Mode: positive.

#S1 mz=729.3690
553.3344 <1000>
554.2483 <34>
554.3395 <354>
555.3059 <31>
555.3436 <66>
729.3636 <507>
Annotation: Precursor loses C6H8O6 to 553.3344. It comes off at 4.4 min.

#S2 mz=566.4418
133.0871 <111>
159.1216 <108>
240.1975 <111> [C14H26NO2+]
391.2446 <149>
450.4070 <108> [C32H52N+]
466.3736 <113>
466.4177 <154>
494.3751 <104>
494.4048 <115>
495.4087 <99>
512.3000 <142>
512.4083 <1000> [C33H54NO3+]
513.3701 <193>
513.4056 <265>
530.4174 <211> [C33H56NO4+]
531.4251 <124>
549.4422 <99>
566.4433 <316> [C33H60NO6+ (precursor)]
Annotation: Best ion formula, uncertain: C33H60NO6+. It comes off at 4.5 min.

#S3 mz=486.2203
138.0911 <288> [C8H12NO+]
164.0768 <56>
164.1077 <362> [C10H14NO+]
168.0653 <295> [C8H10NO3+]
182.0801 <265> [C9H12NO3+]
183.0856 <59>
192.1017 <1000> [C11H14NO2+]
193.1025 <95>
272.1052 <79>
289.1188 <100> [C15H17N2O4+]
295.1273 <86> [C14H19N2O5+]
304.1155 <73>
331.1259 <61> [C17H19N2O5+]
345.1429 <566> [C18H21N2O5+]
346.1442 <109>
349.1377 <217> [C17H21N2O6+]
350.1485 <78> [C20H20N3O3+]
440.2155 <102> [C24H30N3O5+]
Annotation: Likely formula C25H31N3O7 ([M+H]+, ion C25H32N3O7+). It comes off at 3.9 min.

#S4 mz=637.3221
132.0847 <43>
148.0755 <689> [C9H10NO+]
149.0810 <99>
166.0871 <970> [C9H12NO2+]
167.0901 <86>
178.0889 <43>
194.0820 <1000> [C10H12NO3+]
195.0849 <135>
231.1460 <49> [C9H19N4O3+]
259.1440 <66> [C15H19N2O2+]
273.1590 <541> [C16H21N2O2+]
274.1602 <88>
289.1551 <50> [C16H21N2O3+]
291.1696 <247> [C16H23N2O3+]
301.1526 <748>
302.1550 <119>
319.1645 <490> [C17H23N2O4+]
320.1681 <94>
Annotation: Best ion formula, uncertain: C34H45N4O8+. It comes off at 3.8 min.

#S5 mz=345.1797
173.0705 <35>
176.0988 <28>
201.1030 <32>
212.0917 <62> [C10H14NO4+]
214.0941 <32>
215.1159 <31>
227.0751 <33>
227.1232 <29>
228.0891 <53>
229.1336 <298> [C14H17N2O+]
230.1359 <50>
241.0919 <40>
255.1104 <60> [C15H15N2O2+]
257.1281 <1000> [C15H17N2O2+]
258.1317 <118>
259.1279 <53>
285.1212 <67> [C16H17N2O3+]
303.1316 <30>
Annotation: Likely formula C19H24N2O4 ([M+H]+, ion C19H25N2O4+). It comes off at 4.4 min.
Chance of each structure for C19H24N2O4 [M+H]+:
CCC1NC2CC3(C(=O)N(OC)c4ccccc43)C3OCC2C1C3O 0.10
Cc1c(CC(=O)O)c(=O)c2cccc(N3CCOCC3)c2n1C(C)C 0.10
Cc1c(CC(=O)O)c(=O)c2cc(N3CCOCC3)ccc2n1C(C)C 0.03
none of these 0.77

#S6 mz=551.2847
147.1152 <132>
149.1308 <159>
159.1150 <180>
161.1332 <224> [C12H17+]
199.1486 <118> [C15H19+]
213.1644 <115> [C16H21+]
215.1793 <110> [C16H23+]
255.2143 <113>
321.2551 <116>
339.2665 <364>
375.2480 <1000> [C21H36NaO4+]
376.2454 <225>
379.2959 <273>
397.3091 <564>
398.3131 <186>
415.3171 <408>
433.3297 <218>
434.3335 <125>
Annotation: Best ion formula, uncertain: C27H44NaO10+. A better scan would help confirm this. It comes off at 4.1 min.

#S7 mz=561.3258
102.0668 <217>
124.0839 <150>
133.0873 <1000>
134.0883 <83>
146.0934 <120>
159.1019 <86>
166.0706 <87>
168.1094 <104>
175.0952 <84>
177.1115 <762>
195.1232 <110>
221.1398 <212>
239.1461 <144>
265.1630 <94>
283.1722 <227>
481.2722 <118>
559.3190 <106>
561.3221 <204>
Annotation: Best ion formula, uncertain: C28H50NO8S+. What was isolated is the M+1 isotope of that ion. It comes off at 4.6 min.

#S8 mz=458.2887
95.0845 <32> [C7H11+]
113.0941 <30>
116.1090 <65>
123.0802 <51> [C8H11O+]
300.1952 <53> [C19H26NO2+]
301.1999 <23>
318.2026 <24>
337.2179 <13>
348.2258 <15>
366.1259 <15>
366.2265 <415> [C20H32NO5+]
367.2334 <94>
368.2263 <21>
428.2808 <71> [C26H38NO4+]
429.2443 <13>
429.2896 <16>
440.2780 <24> [C27H38NO4+]
458.2866 <1000> [C27H40NO5+ (precursor)]
Annotation: Best ion formula, uncertain: C27H40NO5+. A better scan would help confirm this. It comes off at 4.1 min.

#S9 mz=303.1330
122.0603 <100> [C7H8NO+]
153.0062 <73>
161.1351 <87>
173.0752 <81>
189.0974 <122>
201.1308 <97>
212.1104 <126>
214.1144 <143>
215.0778 <80>
228.0850 <218>
229.1321 <1000> [C14H17N2O+]
230.1315 <226>
257.1292 <930> [C15H17N2O2+]
258.1317 <200>
259.1375 <124>
269.1080 <129>
285.1113 <114>
285.1374 <98>
Annotation: Likely formula C16H18N2O4 ([M+H]+, ion C16H19N2O4+). It comes off at 4.1 min.

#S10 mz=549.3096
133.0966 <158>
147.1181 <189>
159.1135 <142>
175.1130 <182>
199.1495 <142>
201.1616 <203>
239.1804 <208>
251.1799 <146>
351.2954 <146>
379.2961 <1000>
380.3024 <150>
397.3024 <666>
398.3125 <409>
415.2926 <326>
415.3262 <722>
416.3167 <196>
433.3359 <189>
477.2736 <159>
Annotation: Best ion formula, uncertain: C27H49O9S+. A better scan would help confirm this. It comes off at 3.7 min.

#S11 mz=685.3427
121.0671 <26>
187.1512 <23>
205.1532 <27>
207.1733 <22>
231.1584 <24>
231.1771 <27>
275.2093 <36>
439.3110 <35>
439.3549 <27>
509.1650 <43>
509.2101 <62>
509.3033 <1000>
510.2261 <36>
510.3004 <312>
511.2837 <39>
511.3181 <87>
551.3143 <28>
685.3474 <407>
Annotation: Best ion formula, uncertain: C32H55NNaO11S+. What was isolated is the M+1 isotope of that ion. It comes off at 4.4 min.

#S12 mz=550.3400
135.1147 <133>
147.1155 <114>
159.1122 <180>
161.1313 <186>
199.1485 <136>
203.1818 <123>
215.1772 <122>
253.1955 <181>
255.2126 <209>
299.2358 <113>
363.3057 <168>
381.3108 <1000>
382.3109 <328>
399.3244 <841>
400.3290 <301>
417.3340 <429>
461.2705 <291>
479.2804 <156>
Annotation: Composition C27H52NO8S+; not identified further. It comes off at 4.5 min.

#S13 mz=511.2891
135.1189 <116>
141.0194 <153> [C6H5O4+]
145.1012 <132> [C11H13+]
147.1141 <163>
161.1321 <153> [C12H17+]
171.1175 <105> [C13H15+]
187.1484 <113> [C14H19+]
191.1430 <91> [C13H19O+]
199.1464 <105> [C15H19+]
239.1842 <98>
257.2275 <631> [C19H29+]
258.2294 <128>
281.2252 <508> [C21H29+]
282.2284 <108>
299.2369 <1000> [C21H31O+]
300.2358 <181>
317.2430 <90>
456.3466 <192>
Annotation: Likely formula C27H42O9 ([M+H]+, ion C27H43O9+). Likely class: Steroids and steroid derivatives. It comes off at 4.1 min.

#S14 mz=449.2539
107.0859 <127> [C8H11+]
133.0990 <92>
141.0193 <230> [C6H5O4+]
145.0915 <149>
147.1166 <185> [C11H15+]
149.0629 <193>
159.1180 <355> [C12H15+]
161.1312 <349> [C12H17+]
166.0874 <164>
173.1326 <223> [C13H17+]
185.1195 <119>
199.1489 <124> [C15H19+]
255.2096 <1000> [C19H27+]
256.2161 <224>
259.0994 <161>
273.2234 <236> [C19H29O+]
375.1183 <312>
376.1206 <94>
Annotation: Best ion formula, uncertain: C25H37O7+. It comes off at 3.7 min.

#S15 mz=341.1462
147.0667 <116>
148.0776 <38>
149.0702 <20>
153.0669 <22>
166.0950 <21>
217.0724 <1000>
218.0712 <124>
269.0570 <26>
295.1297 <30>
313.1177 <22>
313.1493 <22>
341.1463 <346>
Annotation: Likely formula C17H22N2O4 ([M+Na]+, ion C17H22N2NaO4+). Another ion of the same compound would help confirm this. It comes off at 3.8 min.

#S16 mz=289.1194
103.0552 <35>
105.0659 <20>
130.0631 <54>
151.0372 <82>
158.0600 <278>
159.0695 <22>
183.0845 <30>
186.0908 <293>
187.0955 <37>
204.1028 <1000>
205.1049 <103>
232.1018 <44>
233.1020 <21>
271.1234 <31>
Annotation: Formula candidates: C12H21N2O4S+ (score 0.18, explains 85%). It comes off at 4.5 min.

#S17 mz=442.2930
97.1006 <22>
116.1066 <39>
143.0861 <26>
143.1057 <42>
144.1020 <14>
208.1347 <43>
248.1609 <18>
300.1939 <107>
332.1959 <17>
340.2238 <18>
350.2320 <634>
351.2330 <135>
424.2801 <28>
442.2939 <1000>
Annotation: Formula candidates: C27H40NO4+ (score 0.88, explains 86%). If C27H40NO4+: peaks explained: 424.2801 C27H38NO3+, 350.2320 C20H32NO4+, 300.1939 C19H26NO2+, 208.1347 C12H18NO2+, 143.1057 C8H15O2+, 143.0861 C11H11+, 116.1066 C6H14NO+. It comes off at 4.5 min.

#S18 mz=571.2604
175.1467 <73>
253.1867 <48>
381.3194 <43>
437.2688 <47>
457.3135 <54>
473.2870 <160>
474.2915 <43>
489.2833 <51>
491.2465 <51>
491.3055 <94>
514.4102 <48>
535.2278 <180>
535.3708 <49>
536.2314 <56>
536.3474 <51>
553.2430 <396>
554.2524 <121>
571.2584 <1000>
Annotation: Precursor loses SO3 to 491.3055, H3PO4 to 473.2870. It comes off at 4.5 min.

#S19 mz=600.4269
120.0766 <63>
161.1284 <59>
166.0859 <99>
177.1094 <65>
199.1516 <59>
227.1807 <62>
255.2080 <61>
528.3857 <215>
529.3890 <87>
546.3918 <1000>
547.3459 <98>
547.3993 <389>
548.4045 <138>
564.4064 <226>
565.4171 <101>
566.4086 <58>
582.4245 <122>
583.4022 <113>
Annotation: Precursor loses NH3 to 583.4022, 2 H2O to 564.4064, 3 H2O to 546.3918. It comes off at 4.6 min.

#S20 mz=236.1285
105.0717 <68>
119.0861 <37>
133.0538 <25>
146.0760 <158>
150.0649 <32>
161.0960 <1000> [C11H13O+]
162.0977 <159>
163.1096 <22>
Annotation: Best ion formula, uncertain: C13H18NO3+. It comes off at 4.2 min.

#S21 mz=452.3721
121.1050 <119>
147.1162 <123> [C11H15+]
159.1180 <136> [C12H15+]
171.1122 <96>
199.1492 <115> [C15H19+]
201.1649 <104> [C15H21+]
211.1471 <176> [C16H19+]
251.1793 <131>
253.1939 <253>
363.3116 <113>
380.3300 <498> [C27H42N+]
381.3288 <170>
398.3423 <1000> [C27H44NO+]
399.3442 <338>
416.3492 <448> [C27H46NO2+]
417.3595 <104>
434.3654 <268> [C27H48NO3+]
435.3612 <157>
Annotation: Best ion formula, uncertain: C27H50NO4+. A better scan would help confirm this. It comes off at 4.1 min.

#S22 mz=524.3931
132.0860 <90>
173.0918 <80>
187.1490 <81> [C14H19+]
203.1771 <120>
251.1464 <76> [C11H23O6+]
255.2054 <76>
275.1964 <78>
334.1103 <83>
452.3535 <192> [C30H46NO2+]
470.3636 <1000> [C30H48NO3+]
471.3145 <91>
471.3563 <258>
472.3344 <76>
477.1719 <85>
488.3720 <148> [C30H50NO4+]
489.3805 <82>
506.3780 <195>
507.4009 <112>
Annotation: Best ion formula, uncertain: C30H54NO6+. It comes off at 4.2 min.

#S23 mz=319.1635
106.0670 <92>
134.0615 <166>
135.0672 <63>
136.0784 <102>
148.0752 <1000> [C9H10NO+]
149.0812 <190>
166.0848 <571> [C9H12NO2+]
167.0907 <142>
176.0702 <118> [C10H10NO2+]
188.1078 <195> [C12H14NO+]
194.0807 <707> [C10H12NO3+]
195.0848 <141>
229.1282 <60>
242.1185 <61> [C15H16NO2+]
256.1291 <217>
257.1331 <153>
258.1108 <110> [C15H16NO3+]
259.1163 <60>
Annotation: Likely formula C17H22N2O4 ([M+H]+, ion C17H23N2O4+). It comes off at 3.7 min.

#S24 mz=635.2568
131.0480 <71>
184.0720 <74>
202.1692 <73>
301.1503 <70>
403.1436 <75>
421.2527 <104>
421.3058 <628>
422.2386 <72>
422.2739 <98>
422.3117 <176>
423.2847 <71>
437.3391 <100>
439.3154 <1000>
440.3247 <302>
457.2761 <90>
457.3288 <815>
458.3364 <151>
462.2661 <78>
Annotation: Best ion formula, uncertain: C27H48NaO11S2+. A better scan would help confirm this. Much of the strong signal is not assigned to this ion. It comes off at 4.2 min.

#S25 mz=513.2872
121.1014 <277> [C9H13+]
135.1176 <478> [C10H15+]
145.1008 <290> [C11H13+]
147.1171 <354> [C11H15+]
159.1164 <559> [C12H15+]
161.1337 <405> [C12H17+]
173.1329 <422> [C13H17+]
175.1489 <336> [C13H19+]
199.1465 <290> [C15H19+]
201.1643 <325> [C15H21+]
253.1939 <279> [C19H25+]
257.2268 <507>
281.2271 <563>
299.2362 <1000> [C21H31O+]
339.2654 <346> [C24H35O+]
379.2996 <356> [C24H43OS+]
397.3036 <489>
415.3152 <341>
Annotation: Composition C27H45O7S+; not identified further. A better scan would help confirm this. It comes off at 4.1 min.

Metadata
Source given for the study: animalia
Mass spectrometer: maXis
Preparation in this study: Bile extracts, positive mode LC-MS/MS on a Bruker maXis instrument.
Method: positive mode LC-MS/MS, maXis
Material: bile
Dataset: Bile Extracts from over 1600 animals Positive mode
Tags: Bile Acids, Animals, Bile Salts
Accession: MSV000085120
